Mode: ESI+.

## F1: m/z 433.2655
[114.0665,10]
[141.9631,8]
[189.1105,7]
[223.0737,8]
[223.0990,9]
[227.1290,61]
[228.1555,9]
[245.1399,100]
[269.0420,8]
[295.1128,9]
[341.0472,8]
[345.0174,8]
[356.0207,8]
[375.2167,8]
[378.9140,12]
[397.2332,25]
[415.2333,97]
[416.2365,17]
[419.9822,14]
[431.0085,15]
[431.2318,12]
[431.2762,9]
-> Formula candidates: C20H41N4O2S2+ (score 0.12, explains 44%). RT 250 s.

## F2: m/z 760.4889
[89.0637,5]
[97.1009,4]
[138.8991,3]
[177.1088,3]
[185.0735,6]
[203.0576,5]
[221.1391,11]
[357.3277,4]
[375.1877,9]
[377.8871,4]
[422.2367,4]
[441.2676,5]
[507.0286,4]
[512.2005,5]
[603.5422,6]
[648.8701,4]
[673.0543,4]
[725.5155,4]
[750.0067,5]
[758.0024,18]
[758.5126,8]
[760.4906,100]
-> Best ion formula, uncertain: C41H72NNaO8P+. RT 438 s.

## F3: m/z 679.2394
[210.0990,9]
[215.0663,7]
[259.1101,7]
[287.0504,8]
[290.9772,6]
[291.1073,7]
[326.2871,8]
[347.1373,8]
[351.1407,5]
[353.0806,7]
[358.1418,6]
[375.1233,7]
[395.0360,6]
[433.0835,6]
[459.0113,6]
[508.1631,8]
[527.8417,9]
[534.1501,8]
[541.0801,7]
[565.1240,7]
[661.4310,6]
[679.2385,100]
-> Best ion formula, uncertain: C34H40NaO13+. Another ion of the same compound would help confirm this. RT 190 s.

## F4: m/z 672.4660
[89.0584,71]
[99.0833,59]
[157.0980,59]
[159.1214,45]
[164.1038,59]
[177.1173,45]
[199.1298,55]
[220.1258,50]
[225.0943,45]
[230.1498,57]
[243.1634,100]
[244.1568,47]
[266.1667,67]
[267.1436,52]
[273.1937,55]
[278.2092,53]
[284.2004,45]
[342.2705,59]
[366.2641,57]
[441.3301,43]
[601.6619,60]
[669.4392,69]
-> Best ion formula, uncertain: C34H67NNaO10+. Another ion of the same compound would help confirm this. RT 441 s.

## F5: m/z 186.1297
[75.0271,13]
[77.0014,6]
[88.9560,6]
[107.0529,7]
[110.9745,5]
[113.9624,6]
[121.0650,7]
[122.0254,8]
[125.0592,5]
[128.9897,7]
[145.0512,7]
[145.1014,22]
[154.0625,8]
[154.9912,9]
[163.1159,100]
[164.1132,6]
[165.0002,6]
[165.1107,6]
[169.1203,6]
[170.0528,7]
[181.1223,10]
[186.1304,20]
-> Low-mass fragments fit 145.1014 C11H13+. RT 226 s.

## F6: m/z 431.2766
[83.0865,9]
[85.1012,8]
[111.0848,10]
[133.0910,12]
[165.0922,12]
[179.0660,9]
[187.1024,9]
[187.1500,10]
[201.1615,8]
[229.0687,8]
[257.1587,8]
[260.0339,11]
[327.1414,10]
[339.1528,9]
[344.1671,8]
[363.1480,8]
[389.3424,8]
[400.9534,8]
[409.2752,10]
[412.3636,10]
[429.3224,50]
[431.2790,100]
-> Low-mass fragments fit 85.1012 C6H13+. RT 394 s.

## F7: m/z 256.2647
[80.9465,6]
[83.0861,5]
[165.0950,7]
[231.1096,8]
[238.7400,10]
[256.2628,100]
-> Best ion formula, uncertain: C16H34NO+. This scan alone may not settle the call. RT 458 s.

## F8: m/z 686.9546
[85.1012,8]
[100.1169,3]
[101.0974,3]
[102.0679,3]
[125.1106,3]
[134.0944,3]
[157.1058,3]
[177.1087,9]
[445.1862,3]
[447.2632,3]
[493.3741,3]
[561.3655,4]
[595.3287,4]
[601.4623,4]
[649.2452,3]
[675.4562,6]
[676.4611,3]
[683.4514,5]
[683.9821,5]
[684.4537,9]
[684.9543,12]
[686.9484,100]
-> Low-mass fragments fit 85.1012 C6H13+. RT 478 s.
